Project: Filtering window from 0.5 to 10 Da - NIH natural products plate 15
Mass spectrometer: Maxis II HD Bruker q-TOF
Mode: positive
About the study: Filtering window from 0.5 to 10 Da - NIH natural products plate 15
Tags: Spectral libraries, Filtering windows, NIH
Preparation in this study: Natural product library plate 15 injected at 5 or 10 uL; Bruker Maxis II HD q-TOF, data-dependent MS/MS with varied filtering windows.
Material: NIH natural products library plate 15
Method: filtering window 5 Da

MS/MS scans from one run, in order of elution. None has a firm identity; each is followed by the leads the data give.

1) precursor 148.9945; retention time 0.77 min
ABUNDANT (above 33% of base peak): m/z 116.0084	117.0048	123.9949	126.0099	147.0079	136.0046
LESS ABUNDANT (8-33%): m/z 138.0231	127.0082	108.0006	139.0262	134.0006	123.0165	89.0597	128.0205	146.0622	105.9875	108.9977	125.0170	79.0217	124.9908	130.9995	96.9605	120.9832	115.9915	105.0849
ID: Losses from the precursor: HNCO to 105.9875.

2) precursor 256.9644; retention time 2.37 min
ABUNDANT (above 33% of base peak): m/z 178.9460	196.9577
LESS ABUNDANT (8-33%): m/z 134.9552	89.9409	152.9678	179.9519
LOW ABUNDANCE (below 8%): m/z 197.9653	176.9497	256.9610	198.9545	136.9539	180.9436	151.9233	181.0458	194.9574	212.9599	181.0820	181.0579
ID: Likely inorganic or metal-containing ion.

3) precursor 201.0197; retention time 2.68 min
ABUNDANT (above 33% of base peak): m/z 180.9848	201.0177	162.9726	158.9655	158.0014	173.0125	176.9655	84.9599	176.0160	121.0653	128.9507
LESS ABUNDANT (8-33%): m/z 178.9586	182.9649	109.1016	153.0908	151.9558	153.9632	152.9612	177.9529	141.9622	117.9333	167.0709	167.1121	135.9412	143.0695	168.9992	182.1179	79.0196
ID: No annotation.

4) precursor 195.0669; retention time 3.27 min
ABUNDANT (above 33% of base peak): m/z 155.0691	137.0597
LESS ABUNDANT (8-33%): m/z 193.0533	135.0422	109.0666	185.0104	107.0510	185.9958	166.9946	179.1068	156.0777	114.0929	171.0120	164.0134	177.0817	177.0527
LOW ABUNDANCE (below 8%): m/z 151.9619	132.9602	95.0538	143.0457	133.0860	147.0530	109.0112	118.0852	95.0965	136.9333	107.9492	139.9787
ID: Losses from the precursor: C3H2O3 to 109.0666.

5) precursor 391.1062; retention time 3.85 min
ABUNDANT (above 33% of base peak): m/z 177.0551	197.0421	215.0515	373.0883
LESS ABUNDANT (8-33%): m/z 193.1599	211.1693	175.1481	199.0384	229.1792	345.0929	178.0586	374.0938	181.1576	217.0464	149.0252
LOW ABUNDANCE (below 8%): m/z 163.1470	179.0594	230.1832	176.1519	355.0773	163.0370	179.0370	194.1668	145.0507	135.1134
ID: [M+Na]+ of C17H20O9; a weak lead is 3-O-Feruloylquinic acid, COc1cc(C=CC(=O)OC2CC(O)(C(=O)O)CC(O)C2O)ccc1O or something close to it.
Peak assignments: 373.0883: C17H18NaO8+ loss of H2O | 345.0929: C16H18NaO7+ loss of CH2O2 | 217.0464: C10H10NaO4+ loss of C7H10O5 | 215.0515: C7H12NaO6+ loss of C10H8O3 | 197.0421: C7H10NaO5+ loss of C10H10O4 | 177.0551: C10H9O3+ | 175.1481: C13H19+ | 163.0370: C7H8NaO3+ | 145.0507: C6H9O4+

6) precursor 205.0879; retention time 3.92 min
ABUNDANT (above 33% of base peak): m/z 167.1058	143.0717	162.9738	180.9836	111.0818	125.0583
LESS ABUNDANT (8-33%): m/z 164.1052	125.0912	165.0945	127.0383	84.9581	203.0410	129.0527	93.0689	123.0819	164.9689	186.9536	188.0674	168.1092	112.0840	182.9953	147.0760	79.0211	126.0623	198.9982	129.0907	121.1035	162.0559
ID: Low-mass fragments fit 123.0819 C8H11O+, 111.0818 C7H11O+.

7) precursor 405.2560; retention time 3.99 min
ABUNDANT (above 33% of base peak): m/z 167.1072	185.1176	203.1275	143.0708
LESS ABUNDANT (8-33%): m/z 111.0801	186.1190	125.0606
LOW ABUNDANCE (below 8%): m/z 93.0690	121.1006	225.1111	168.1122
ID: Formula candidates: C18H37N4O4S+ (score 0.09, explains 87%).

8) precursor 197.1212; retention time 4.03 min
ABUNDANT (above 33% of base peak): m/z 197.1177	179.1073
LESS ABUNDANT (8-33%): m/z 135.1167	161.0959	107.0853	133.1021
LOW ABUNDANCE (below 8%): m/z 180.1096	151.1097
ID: Likely formula C11H16O3 ([M+H]+, ion C11H17O3+).
Chance of each structure for C11H16O3 [M+H]+: Loliolide, CC1(C)CC(O)CC2(C)OC(=O)C=C12, p=29% | none of these, p=71%
Peak assignments: 197.1177: precursor | 179.1073: C11H15O2+ loss of H2O | 161.0959: C11H13O+ loss of 2 H2O | 135.1167: C10H15+ loss of CH2O3 | 133.1021: C10H13+ loss of CH2O2 + H2O | 107.0853: C8H11+ loss of C3H6O3

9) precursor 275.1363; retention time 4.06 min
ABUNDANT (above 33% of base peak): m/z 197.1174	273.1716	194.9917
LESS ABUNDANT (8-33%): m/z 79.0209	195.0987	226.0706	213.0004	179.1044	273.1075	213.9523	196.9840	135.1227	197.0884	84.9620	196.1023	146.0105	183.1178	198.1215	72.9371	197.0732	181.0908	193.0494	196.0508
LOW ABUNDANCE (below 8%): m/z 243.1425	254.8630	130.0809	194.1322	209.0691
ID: Losses from the precursor: C6H6 to 197.0884.

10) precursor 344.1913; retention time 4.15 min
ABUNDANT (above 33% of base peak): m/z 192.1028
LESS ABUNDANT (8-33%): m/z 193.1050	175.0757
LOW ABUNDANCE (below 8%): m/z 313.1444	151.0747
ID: Tentative composition C20H26NO4+.
Peak assignments: 313.1444: C19H21O4+ loss of CH5N | 192.1028: C11H14NO2+ loss of C9H12O2 | 175.0757: C11H11O2+ loss of C9H15NO2 | 151.0747: C9H11O2+ loss of C11H15NO2

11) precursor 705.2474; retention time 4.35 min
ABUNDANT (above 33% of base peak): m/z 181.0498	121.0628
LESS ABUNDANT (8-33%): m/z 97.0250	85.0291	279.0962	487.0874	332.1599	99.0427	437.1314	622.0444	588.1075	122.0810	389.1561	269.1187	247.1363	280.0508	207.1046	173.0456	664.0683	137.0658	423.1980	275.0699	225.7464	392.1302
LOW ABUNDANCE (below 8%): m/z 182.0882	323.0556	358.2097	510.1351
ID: Low-mass fragments fit 122.0810 C4H12NO3+, 85.0291 C4H5O2+.

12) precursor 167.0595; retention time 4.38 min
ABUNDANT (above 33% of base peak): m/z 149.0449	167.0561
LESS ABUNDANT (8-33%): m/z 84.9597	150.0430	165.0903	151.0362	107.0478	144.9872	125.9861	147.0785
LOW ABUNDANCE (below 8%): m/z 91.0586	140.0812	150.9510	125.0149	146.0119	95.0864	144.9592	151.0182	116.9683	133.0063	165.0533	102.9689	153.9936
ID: Likely siloxane background ion. A better scan would help confirm this.

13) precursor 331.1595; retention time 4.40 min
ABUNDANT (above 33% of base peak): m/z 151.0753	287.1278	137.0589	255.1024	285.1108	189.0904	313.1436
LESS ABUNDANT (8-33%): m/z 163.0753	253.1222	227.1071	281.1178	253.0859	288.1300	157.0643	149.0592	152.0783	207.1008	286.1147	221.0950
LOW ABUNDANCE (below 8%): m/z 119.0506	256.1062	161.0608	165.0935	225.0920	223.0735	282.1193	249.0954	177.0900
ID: Likely formula C19H22O5 ([M+H]+, ion C19H23O5+).
Peak assignments: 313.1436: C19H21O4+ loss of H2O | 287.1278: C17H19O4+ loss of C2H4O | 285.1108: C17H17O4+ loss of C2H6O | 281.1178: C18H17O3+ loss of CH6O2 | 255.1024: C16H15O3+ loss of C3H8O2 | 253.1222: C17H17O2+ loss of C2H6O3 | 253.0859: C16H13O3+ loss of C3H10O2 | 227.1071: C15H15O2+ loss of C4H8O3 | 225.0920: C15H13O2+ loss of C4H10O3 | 221.0950: C16H13O+ loss of C3H10O4 | 207.1008: C12H15O3+ loss of C7H8O2 | 189.0904: C12H13O2+ loss of C7H10O3 | 177.0900: C11H13O2+ loss of C8H10O3 | 163.0753: C10H11O2+ loss of C9H12O3 | 161.0608: C10H9O2+ loss of C9H14O3 | 157.0643: C11H9O+ loss of C8H14O4 | 151.0753: C9H11O2+ loss of C10H12O3 | 149.0592: C9H9O2+ loss of C10H14O3 | 137.0589: C8H9O2+ loss of C11H14O3 | 119.0506: C8H7O+

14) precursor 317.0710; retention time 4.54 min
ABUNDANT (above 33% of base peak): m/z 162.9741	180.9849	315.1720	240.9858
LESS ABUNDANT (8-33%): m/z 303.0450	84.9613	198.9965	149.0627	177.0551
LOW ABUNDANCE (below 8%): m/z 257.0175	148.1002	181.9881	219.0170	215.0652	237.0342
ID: Likely inorganic or metal-containing ion.

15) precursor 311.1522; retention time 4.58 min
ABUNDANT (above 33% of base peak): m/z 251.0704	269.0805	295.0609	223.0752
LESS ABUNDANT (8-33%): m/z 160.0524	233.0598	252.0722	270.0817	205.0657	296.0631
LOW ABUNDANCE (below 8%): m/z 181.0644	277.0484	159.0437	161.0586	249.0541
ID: Likely metal adduct ion.

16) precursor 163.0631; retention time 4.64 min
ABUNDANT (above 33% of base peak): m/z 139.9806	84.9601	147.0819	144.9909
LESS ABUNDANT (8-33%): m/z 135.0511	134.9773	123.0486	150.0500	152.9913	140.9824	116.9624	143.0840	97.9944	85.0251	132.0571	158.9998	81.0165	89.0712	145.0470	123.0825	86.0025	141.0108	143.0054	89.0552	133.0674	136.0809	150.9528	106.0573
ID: Low-mass fragments fit 89.0712 C3H9N2O+.

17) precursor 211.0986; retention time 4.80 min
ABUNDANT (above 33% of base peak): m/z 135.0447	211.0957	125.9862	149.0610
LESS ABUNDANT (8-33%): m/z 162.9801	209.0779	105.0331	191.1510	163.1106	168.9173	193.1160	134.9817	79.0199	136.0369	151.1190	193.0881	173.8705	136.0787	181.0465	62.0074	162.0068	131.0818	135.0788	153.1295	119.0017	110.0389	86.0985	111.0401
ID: Tentative composition C11H15O4+.

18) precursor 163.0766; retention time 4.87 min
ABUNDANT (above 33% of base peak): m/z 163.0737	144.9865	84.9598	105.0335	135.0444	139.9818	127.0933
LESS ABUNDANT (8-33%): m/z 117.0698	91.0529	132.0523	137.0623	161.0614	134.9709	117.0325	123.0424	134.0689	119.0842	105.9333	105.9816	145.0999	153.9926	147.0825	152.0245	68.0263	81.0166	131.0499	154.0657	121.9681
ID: Losses from the precursor: C2H4 to 135.0444, CH4O to 131.0499, CH2O2 to 117.0698. Low-mass fragments fit 117.0698 C9H9+.

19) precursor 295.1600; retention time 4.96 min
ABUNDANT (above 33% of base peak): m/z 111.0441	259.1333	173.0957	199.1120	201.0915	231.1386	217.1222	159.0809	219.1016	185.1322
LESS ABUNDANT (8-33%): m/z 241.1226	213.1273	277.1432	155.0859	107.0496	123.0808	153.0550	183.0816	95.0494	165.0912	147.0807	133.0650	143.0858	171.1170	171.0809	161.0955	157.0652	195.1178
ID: Probably not a sample metabolite as such: calcium adduct ion, CaC15H27O3+.
